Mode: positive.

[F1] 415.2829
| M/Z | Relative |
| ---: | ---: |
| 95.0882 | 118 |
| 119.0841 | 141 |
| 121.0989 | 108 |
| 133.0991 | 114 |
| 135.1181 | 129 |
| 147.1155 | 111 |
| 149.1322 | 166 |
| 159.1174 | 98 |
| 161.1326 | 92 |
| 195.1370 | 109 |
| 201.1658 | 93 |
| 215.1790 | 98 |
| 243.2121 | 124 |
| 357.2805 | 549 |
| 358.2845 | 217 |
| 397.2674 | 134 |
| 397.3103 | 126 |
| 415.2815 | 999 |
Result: The ion is C24H40NaO4+. RT = 359 s

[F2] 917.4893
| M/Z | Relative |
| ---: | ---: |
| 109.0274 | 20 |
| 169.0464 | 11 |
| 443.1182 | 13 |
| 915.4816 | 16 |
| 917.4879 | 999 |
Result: Tentative composition C47H74NaO16+. This scan alone may not settle the call. RT = 396 s

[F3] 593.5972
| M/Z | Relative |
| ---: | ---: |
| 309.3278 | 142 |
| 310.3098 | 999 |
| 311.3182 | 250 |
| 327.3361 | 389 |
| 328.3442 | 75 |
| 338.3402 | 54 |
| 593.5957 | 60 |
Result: Likely CCCCCCCCCCCCCCCCCC(=O)NCCNC(=O)CCCCCCCCCCCCCCCCC or a close isomer (C38H76N2O2, [M+H]+). Class: Fatty Acyls. Confidence 0.75. RT = 563 s.
Peaks: 310.3098 C20H40NO+; 327.3361 C20H43N2O+; 593.5957 precursor
Ranked candidates for C38H76N2O2 [M+H]+: 75% CCCCCCCCCCCCCCCCCC(=O)NCCNC(=O)CCCCCCCCCCCCCCCCC; 25% other

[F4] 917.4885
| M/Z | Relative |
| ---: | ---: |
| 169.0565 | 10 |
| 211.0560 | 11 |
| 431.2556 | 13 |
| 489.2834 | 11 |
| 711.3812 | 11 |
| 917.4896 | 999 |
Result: Tentative composition C47H74NaO16+. This scan alone may not settle the call. Confidence 0.74. RT = 391 s.
Peaks: 431.2556 C27H36NaO3+; 711.3812 C33H59O16+; 917.4896 precursor

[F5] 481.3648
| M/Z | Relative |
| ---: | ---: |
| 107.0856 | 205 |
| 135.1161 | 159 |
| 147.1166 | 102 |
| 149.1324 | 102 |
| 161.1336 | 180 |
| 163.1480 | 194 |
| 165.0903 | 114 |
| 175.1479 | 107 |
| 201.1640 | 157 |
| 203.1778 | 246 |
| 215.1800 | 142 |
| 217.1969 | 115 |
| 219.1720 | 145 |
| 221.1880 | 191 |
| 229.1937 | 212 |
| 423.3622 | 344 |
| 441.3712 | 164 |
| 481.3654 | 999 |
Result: Likely formula C30H50O3 ([M+Na]+, ion C30H50NaO3+). Confidence 0.85. RT = 458 s.
Peaks: 107.0856 C8H11+; 135.1161 C10H15+; 147.1166 C11H15+; 149.1324 C11H17+; 163.1480 C12H19+; 165.0903 C10H13O2+; 175.1479 C13H19+; 201.1640 C15H21+; 215.1800 C16H23+; 219.1720 C13H24NaO+; 221.1880 C13H26NaO+; 423.3622 C30H47O+ (H3NaO2 lost); 481.3654 precursor

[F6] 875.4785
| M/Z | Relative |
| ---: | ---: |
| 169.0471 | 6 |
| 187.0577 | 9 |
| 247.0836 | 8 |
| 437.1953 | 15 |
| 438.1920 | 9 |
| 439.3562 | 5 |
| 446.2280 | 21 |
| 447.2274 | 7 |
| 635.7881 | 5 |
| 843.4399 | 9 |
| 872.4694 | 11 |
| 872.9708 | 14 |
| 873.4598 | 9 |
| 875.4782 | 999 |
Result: The ion is C45H72NaO15+. Another ion of the same compound would help confirm this. RT = 372 s

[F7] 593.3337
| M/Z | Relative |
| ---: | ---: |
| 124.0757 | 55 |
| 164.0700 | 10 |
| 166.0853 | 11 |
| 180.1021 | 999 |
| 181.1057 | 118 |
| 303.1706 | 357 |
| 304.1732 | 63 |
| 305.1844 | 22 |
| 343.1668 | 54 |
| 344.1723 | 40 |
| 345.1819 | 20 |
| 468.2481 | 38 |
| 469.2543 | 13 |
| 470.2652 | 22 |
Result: [M+H]+ of C33H44N4O6; best candidate, uncertain: Urobilinogen, CCC1=C(C)C(Cc2[nH]c(Cc3[nH]c(CC4NC(=O)C(C)=C4CC)c(C)c3CCC(=O)O)c(CCC(=O)O)c2C)NC1=O. Class: Tetrapyrroles and derivatives. Confidence 0.65. RT = 349 s.
Peaks: 124.0757 C7H10NO+; 180.1021 C10H14NO2+; 303.1706 C17H23N2O3+
Ranked candidates for C33H44N4O6 [M+H]+: 65% Urobilinogen, CCC1=C(C)C(Cc2[nH]c(Cc3[nH]c(CC4NC(=O)C(C)=C4CC)c(C)c3CCC(=O)O)c(CCC(=O)O)c2C)NC1=O; 6% CCC1=C(C)C(Cc2[nH]c(Cc3[nH]c(CC4NC(=O)C(CC)=C4C)c(C)c3CCC(=O)O)c(CCC(=O)O)c2C)NC1=O; 29% other

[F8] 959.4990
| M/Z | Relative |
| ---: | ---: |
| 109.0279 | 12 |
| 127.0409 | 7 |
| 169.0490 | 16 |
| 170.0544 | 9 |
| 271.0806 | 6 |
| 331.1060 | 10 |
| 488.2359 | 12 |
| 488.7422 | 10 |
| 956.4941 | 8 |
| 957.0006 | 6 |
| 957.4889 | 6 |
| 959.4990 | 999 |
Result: Likely formula C49H76O17 ([M+Na]+, ion C49H76NaO17+). Class: Prenol lipids. Another ion of the same compound would help confirm this. Confidence 0.82. RT = 420 s.
Peaks: 109.0279 C6H5O2+; 169.0490 C8H9O4+; 271.0806 C12H15O7+; 488.2359 C34H32O3+•; 959.4990 precursor

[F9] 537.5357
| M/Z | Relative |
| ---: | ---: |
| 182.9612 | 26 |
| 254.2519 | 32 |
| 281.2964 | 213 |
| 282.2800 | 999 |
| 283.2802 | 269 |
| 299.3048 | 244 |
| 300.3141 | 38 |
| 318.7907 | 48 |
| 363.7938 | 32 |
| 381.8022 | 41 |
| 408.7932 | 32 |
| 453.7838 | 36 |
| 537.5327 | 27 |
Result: Tentatively N-[2-(hexadecanoylamino)ethyl]hexadecanamide, CCCCCCCCCCCCCCCC(=O)NCCNC(=O)CCCCCCCCCCCCCCC or a related isomer (C34H68N2O2, [M+H]+). Confidence 0.68. RT = 592 s.
Peaks: 282.2800 C18H36NO+; 299.3048 C18H39N2O+; 537.5327 precursor
Ranked candidates for C34H68N2O2 [M+H]+: 68% N-[2-(hexadecanoylamino)ethyl]hexadecanamide, CCCCCCCCCCCCCCCC(=O)NCCNC(=O)CCCCCCCCCCCCCCC; 32% other

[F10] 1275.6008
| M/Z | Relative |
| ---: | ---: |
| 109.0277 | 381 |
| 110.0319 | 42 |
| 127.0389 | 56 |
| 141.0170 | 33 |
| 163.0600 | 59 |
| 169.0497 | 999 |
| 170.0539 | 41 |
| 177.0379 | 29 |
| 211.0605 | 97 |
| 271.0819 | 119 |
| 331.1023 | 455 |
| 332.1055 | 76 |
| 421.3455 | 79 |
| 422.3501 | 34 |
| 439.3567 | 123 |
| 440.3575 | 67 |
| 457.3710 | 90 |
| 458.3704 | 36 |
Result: Likely Soyasaponin Af, CC(=O)OCC1OC(OC2C(O)COC(OC3C(O)C(C)(C)CC4C5=CCC6C7(C)CCC(OC8OC(C(=O)O)C(O)C(O)C8OC8OC(CO)C(O)C(O)C8O)C(C)(CO)C7CCC6(C)C5(C)CCC43C)C2O)C(OC(C)=O)C(OC(C)=O)C1OC(C)=O or a close isomer (C61H94O28, [M+H]+). Class: Organooxygen compounds. Confidence 0.78. RT = 330 s.
Peaks: 109.0277 C6H5O2+; 127.0389 C6H7O3+; 163.0600 C6H11O5+; 169.0497 C8H9O4+; 211.0605 C10H11O5+; 271.0819 C12H15O7+; 331.1023 C14H19O9+; 421.3455 C30H45O+; 439.3567 C30H47O2+
Ranked candidates for C61H94O28 [M+H]+: 78% Soyasaponin Af, CC(=O)OCC1OC(OC2C(O)COC(OC3C(O)C(C)(C)CC4C5=CCC6C7(C)CCC(OC8OC(C(=O)O)C(O)C(O)C8OC8OC(CO)C(O)C(O)C8O)C(C)(CO)C7CCC6(C)C5(C)CCC43C)C2O)C(OC(C)=O)C(OC(C)=O)C1OC(C)=O; 22% other

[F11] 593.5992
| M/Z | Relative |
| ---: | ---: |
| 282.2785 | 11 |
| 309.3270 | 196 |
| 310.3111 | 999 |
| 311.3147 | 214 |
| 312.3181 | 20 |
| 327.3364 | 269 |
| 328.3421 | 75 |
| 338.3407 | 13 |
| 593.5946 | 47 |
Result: Likely CCCCCCCCCCCCCCCCCC(=O)NCCNC(=O)CCCCCCCCCCCCCCCCC or a close isomer (C38H76N2O2, [M+H]+). Class: Fatty Acyls. Confidence 0.75. RT = 580 s.
Peaks: 309.3270 C20H41N2+; 310.3111 C20H40NO+; 327.3364 C20H43N2O+; 593.5946 precursor
Ranked candidates for C38H76N2O2 [M+H]+: 75% CCCCCCCCCCCCCCCCCC(=O)NCCNC(=O)CCCCCCCCCCCCCCCCC; 25% other

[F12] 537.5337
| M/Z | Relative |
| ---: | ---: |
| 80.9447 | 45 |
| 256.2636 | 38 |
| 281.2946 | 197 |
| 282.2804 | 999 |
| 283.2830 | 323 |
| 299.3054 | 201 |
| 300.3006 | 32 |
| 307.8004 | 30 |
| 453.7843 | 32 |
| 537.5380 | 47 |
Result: Tentatively N-[2-(hexadecanoylamino)ethyl]hexadecanamide, CCCCCCCCCCCCCCCC(=O)NCCNC(=O)CCCCCCCCCCCCCCC or a related isomer (C34H68N2O2, [M+H]+). Confidence 0.68. RT = 594 s.
Peaks: 281.2946 C18H37N2+; 282.2804 C18H36NO+; 299.3054 C18H39N2O+; 537.5380 precursor
Ranked candidates for C34H68N2O2 [M+H]+: 68% N-[2-(hexadecanoylamino)ethyl]hexadecanamide, CCCCCCCCCCCCCCCC(=O)NCCNC(=O)CCCCCCCCCCCCCCC; 32% other

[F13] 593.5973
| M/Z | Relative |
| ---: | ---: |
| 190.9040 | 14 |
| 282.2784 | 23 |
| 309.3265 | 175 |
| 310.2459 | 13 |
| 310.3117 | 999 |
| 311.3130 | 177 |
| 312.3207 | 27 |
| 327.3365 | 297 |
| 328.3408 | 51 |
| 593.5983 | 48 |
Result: Likely CCCCCCCCCCCCCCCCCC(=O)NCCNC(=O)CCCCCCCCCCCCCCCCC or a close isomer (C38H76N2O2, [M+H]+). Class: Fatty Acyls. Confidence 0.75. RT = 571 s.
Peaks: 309.3265 C20H41N2+; 310.3117 C20H40NO+; 327.3365 C20H43N2O+; 593.5983 precursor
Ranked candidates for C38H76N2O2 [M+H]+: 75% CCCCCCCCCCCCCCCCCC(=O)NCCNC(=O)CCCCCCCCCCCCCCCCC; 25% other

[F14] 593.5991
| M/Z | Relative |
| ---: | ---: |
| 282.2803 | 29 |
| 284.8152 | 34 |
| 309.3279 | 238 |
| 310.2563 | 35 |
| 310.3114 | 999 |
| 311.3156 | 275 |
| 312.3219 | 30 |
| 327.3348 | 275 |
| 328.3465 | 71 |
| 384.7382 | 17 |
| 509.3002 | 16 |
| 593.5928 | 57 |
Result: Likely CCCCCCCCCCCCCCCCCC(=O)NCCNC(=O)CCCCCCCCCCCCCCCCC or a close isomer (C38H76N2O2, [M+H]+). Class: Fatty Acyls. Confidence 0.75. RT = 569 s.
Peaks: 310.3114 C20H40NO+; 593.5928 precursor
Ranked candidates for C38H76N2O2 [M+H]+: 75% CCCCCCCCCCCCCCCCCC(=O)NCCNC(=O)CCCCCCCCCCCCCCCCC; 25% other

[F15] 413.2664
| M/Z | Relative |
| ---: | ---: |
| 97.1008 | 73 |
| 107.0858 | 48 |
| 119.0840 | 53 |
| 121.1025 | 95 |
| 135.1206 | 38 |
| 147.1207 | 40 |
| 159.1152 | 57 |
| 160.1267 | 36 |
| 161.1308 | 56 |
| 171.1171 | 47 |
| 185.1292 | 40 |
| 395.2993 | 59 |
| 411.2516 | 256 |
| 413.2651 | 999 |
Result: Likely formula C24H38O4 ([M+Na]+, ion C24H38NaO4+). RT = 356 s

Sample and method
Source: Acinonyx jubatus
Instrument: maXis
Preparation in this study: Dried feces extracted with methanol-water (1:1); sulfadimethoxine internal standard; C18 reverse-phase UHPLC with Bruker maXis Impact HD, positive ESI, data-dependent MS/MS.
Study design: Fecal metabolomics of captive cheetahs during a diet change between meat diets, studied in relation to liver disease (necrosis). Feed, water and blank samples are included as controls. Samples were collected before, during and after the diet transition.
Material: feces
Treatment: diet change to new meat diet
Method: C18 positive ESI maXis
Health: healthy
Time: DAY 14
Study: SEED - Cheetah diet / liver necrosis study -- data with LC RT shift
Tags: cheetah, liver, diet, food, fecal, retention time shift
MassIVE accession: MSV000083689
